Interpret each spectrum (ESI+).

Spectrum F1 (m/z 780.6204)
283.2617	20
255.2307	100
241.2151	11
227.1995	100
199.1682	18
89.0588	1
Tentative composition C42H86NO11+. Estimated probability 0.65. Retention 12.6 min.
Peaks: 199.1682 C12H23O2+ | 227.1995 C14H27O2+ | 241.2151 C15H29O2+ | 255.2307 C16H31O2+ | 283.2617 C18H35O2+
Candidates for C42H82O11 [M+NH4]+, with the chance of each: CCCCCCCCCCCCCC(=O)OCCOCCOCCOCCOCCOCCOCCOCCOC(=O)CCCCCCCCCCC (in silico), p=21% | other, p=79%

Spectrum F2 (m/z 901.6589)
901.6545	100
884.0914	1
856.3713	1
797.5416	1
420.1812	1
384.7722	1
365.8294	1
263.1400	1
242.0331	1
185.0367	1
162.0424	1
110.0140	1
Tentative composition C48H94NaO13+. This ion alone may not settle the call. Estimated probability 0.74. Retention 13.4 min.

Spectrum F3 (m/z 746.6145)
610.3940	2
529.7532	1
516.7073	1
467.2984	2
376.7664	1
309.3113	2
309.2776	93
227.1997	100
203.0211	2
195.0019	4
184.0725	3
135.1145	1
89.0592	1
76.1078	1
Ranked ion formulas (unconfirmed): C42H84NO9+ 0.37. Retention 13.9 min.

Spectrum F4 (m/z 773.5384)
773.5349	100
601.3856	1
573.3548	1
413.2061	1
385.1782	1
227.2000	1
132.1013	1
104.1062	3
Composition C40H78NaO12+; not identified further. This ion alone may not settle the call. Retention 11.5 min.

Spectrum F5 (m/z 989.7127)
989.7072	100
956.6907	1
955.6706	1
Tentative composition C52H102NaO15+. This ion alone may not settle the call. Retention 13.2 min.

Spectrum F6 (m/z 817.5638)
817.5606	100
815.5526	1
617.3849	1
Composition C42H82NaO13+; not identified further. This ion alone may not settle the call. Retention 11.4 min.

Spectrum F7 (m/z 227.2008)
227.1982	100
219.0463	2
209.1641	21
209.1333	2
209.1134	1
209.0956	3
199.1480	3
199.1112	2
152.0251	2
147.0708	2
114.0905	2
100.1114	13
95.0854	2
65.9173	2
Small ions: 95.0854 C7H11+. Retention 15.2 min.

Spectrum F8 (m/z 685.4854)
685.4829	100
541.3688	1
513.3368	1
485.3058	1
C36H70NaO10+; most likely C36H70O10 as [M+Na]+. No structure assigned. This scan alone may not settle the call. Estimated probability 0.70. Retention 11.5 min.
Peaks: 485.3058 C24H46NaO8+ | 513.3368 C26H50NaO8+ (loss of C10H20O2) | 541.3688 C28H54NaO8+ (loss of C8H16O2) | 685.4829 precursor
Candidates for C36H70O10 [M+Na]+, with the chance of each: CCCCCCCCCCCC(=O)OCCOCCOCCOCCOCCOCCOCCOC(=O)CCCCCCCCC, p=29% | other, p=71%

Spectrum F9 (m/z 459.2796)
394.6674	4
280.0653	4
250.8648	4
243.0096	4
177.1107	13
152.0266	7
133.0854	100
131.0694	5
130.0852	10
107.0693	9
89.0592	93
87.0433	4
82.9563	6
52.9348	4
[M+H]+ of C20H42O11; probably decaethylene glycol, OCCOCCOCCOCCOCCOCCOCCOCCOCCOCCO or a near isomer. Class: Organooxygen compounds. Estimated probability 0.86. Retention 14.5 min.
Peaks: 87.0433 C4H7O2+ | 89.0592 C4H9O2+ | 107.0693 C4H11O3+ | 131.0694 C6H11O3+ | 177.1107 C8H17O4+
Candidates for C20H42O11 [M+H]+, with the chance of each: decaethylene glycol, OCCOCCOCCOCCOCCOCCOCCOCCOCCOCCO, p=45% | other, p=55%

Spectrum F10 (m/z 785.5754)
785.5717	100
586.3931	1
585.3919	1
Tentative composition C42H82NaO11+. This ion alone may not settle the call. Retention 12.6 min.

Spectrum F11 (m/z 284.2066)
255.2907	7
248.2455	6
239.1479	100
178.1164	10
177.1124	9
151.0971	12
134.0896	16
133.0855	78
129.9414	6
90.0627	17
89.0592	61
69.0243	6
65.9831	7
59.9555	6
Tentatively 3,6,9,12,15-Pentaoxaheptadecan-1-ol, CCOCCOCCOCCOCCOCCO (C12H26O6, [M+NH4]+). Class: Organooxygen compounds. This scan alone may not settle the call. Estimated probability 0.50. Retention 15.0 min.
Peaks: 89.0592 C4H9O2+ (loss of C8H21NO4) | 239.1479 C10H23O6+ (loss of C2H7N)
Candidates for C12H26O6 [M+NH4]+, with the chance of each: 3,6,9,12,15-Pentaoxaheptadecan-1-ol, CCOCCOCCOCCOCCOCCO, p=50% | other, p=50%

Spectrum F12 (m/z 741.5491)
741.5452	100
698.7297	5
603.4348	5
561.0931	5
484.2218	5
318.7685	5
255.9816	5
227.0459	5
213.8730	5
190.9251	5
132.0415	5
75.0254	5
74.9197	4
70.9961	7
Tentative composition C40H78NaO10+. This ion alone may not settle the call. Retention 12.7 min.

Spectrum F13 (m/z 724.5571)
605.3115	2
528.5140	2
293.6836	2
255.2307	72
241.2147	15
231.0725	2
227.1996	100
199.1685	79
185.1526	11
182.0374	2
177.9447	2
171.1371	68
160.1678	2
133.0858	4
[M+NH4]+ of C38H74O11; a weak lead is CCCCCCCCCCCC(=O)OCCOCCOCCOCCOCCOCCOCCOCCOC(=O)CCCCCCCCC or something close to it. Estimated probability 0.55. Retention 11.5 min.
Peaks: 171.1371 C10H19O2+ | 185.1526 C11H21O2+ | 199.1685 C12H23O2+ | 227.1996 C14H27O2+ | 241.2147 C15H29O2+ | 255.2307 C16H31O2+
Candidates for C38H74O11 [M+NH4]+, with the chance of each: CCCCCCCCCCCC(=O)OCCOCCOCCOCCOCCOCCOCCOCCOC(=O)CCCCCCCCC, p=55% | other, p=45%

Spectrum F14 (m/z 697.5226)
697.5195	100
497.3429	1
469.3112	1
C38H74NaO9+; most likely C38H74O9 as [M+Na]+. No structure assigned. Estimated probability 0.79. Retention 12.8 min.
Peaks: 469.3112 C24H46NaO7+ | 497.3429 C26H50NaO7+ | 697.5195 precursor
Candidates for C38H74O9 [M+Na]+, with the chance of each: CCCCCCCCCCCCCC(=O)OCCOCCOCCOCCOCCOCCOC(=O)CCCCCCCCCCC (in silico), p=13% | CCCCCCCCCCCCCC(=O)OCC(COC(COCCO)COCCO)OC(=O)CCCCCCCCCCCCC, p=4% | other, p=83%

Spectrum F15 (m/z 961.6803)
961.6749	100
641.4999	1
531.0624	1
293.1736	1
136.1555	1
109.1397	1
Tentative composition C50H98NaO15+. This ion alone may not settle the call. Retention 12.4 min.

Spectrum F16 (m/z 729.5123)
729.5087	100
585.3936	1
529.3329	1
[M+Na]+ of C38H74O11; a weak lead is CCCCCCCCCCCC(=O)OCCOCCOCCOCCOCCOCCOCCOCCOC(=O)CCCCCCCCC or something close to it. This ion alone may not settle the call. Estimated probability 0.51. Retention 11.4 min.
Peaks: 529.3329 C26H50NaO9+ | 585.3936 C30H58NaO9+ (loss of C8H16O2) | 729.5087 precursor

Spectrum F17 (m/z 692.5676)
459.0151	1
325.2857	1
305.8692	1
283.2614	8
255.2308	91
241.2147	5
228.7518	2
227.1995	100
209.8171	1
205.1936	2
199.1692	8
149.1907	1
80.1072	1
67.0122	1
C38H78NO9+; most likely C38H74O9 as [M+NH4]+. No structure assigned. Estimated probability 0.90. Retention 12.8 min.
Peaks: 199.1692 C12H23O2+ | 227.1995 C14H27O2+ | 241.2147 C15H29O2+ | 255.2308 C16H31O2+ | 283.2614 C18H35O2+
Candidates for C38H74O9 [M+NH4]+, with the chance of each: CCCCCCCCCCCCCC(=O)OCCOCCOCCOCCOCCOCCOC(=O)CCCCCCCCCCC (in silico), p=22% | other, p=78%

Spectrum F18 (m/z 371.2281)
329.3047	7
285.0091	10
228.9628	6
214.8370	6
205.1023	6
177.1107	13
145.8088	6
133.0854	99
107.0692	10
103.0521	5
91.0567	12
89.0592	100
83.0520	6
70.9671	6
Tentative composition C16H35O9+. This scan alone may not settle the call. Estimated probability 0.81. Retention 15.6 min.
Peaks: 89.0592 C4H9O2+ | 107.0692 C4H11O3+ | 177.1107 C8H17O4+ (loss of C8H18O5)

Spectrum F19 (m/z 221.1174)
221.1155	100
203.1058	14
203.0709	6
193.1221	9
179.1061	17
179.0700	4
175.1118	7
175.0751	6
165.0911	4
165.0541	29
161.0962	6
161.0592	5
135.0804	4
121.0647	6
C13H17O3+; most likely C13H16O3 as [M+H]+. No structure assigned. Estimated probability 0.76. Retention 15.9 min.
Peaks: 121.0647 C8H9O+ (loss of C5H8O2) | 135.0804 C9H11O+ (loss of C4H6O2) | 161.0592 C10H9O2+ (loss of C3H8O) | 161.0962 C11H13O+ (loss of C2H4O2) | 165.0541 C9H9O3+ (loss of C4H8) | 165.0911 C10H13O2+ (loss of C3H4O) | 175.0751 C11H11O2+ (loss of C2H6O) | 175.1118 C12H15O+ (loss of CH2O2) | 179.0700 C10H11O3+ (loss of C3H6) | 179.1061 C11H15O2+ (loss of C2H2O) | 193.1221 C12H17O2+ (loss of CO) | 203.1058 C13H15O2+ (loss of H2O) | 221.1155 precursor

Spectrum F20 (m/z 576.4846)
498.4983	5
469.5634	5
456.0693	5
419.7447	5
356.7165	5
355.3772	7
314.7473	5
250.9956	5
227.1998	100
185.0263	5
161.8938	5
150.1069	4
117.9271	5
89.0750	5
Tentative composition C32H66NO7+. This scan alone may not settle the call. Estimated probability 0.70. Retention 12.2 min.
Peaks: 227.1998 C14H27O2+

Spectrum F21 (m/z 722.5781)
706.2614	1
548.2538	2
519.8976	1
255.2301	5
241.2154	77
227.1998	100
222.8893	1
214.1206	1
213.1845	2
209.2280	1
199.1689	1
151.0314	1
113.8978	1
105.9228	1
Ranked ion formulas (unconfirmed): C39H80NO10+ 0.48. Retention 12.3 min.

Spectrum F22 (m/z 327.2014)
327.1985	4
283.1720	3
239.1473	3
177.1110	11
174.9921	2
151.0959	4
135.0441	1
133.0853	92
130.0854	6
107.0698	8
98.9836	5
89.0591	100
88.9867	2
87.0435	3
[M+H]+ of C14H30O8; probably heptaethylene glycol, OCCOCCOCCOCCOCCOCCOCCO or a near isomer. Estimated probability 0.80. Retention 14.8 min.
Peaks: 89.0591 C4H9O2+ | 107.0698 C4H11O3+ | 177.1110 C8H17O4+ (loss of C6H14O4) | 327.1985 precursor
Candidates for C14H30O8 [M+H]+, with the chance of each: heptaethylene glycol, OCCOCCOCCOCCOCCOCCOCCO, p=44% | other, p=56%

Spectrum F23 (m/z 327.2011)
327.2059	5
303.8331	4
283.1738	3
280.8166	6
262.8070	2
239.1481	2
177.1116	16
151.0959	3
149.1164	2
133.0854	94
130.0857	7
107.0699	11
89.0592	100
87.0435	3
[M+H]+ of C14H30O8; probably heptaethylene glycol, OCCOCCOCCOCCOCCOCCOCCO or a near isomer. Estimated probability 0.80. Retention 14.1 min.
Peaks: 89.0592 C4H9O2+ | 107.0699 C4H11O3+ | 177.1116 C8H17O4+ (loss of C6H14O4)
Candidates for C14H30O8 [M+H]+, with the chance of each: heptaethylene glycol, OCCOCCOCCOCCOCCOCCOCCO, p=43% | other, p=57%

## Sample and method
Source given for the study: environmental samples
Mass spectrometer: LTQ Orbitrap Elite
Run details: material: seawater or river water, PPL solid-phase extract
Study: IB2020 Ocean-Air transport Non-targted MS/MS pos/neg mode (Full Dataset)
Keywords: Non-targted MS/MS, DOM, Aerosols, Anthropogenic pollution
